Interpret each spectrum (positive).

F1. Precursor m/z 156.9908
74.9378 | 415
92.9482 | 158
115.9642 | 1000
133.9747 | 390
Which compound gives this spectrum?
Likely inorganic or metal-containing ion. tR 8.4 min.

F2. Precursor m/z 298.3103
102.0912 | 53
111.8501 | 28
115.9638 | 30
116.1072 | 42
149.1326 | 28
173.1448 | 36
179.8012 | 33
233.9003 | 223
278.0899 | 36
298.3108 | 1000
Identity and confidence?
Ion C19H40NO+, likely [M+H]+ of C19H39NO; structure open. tR 8.5 min.

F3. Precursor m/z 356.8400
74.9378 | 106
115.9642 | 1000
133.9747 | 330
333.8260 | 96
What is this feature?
Likely inorganic or metal-containing ion. tR 8.6 min.

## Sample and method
Organism: Mus musculus
Acquired on: Q Exactive
Extract: methanol-water (1:1)
Method: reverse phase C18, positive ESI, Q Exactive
Study: ABX 3D Mouse Plates 1-16
Tags: 3DMouse
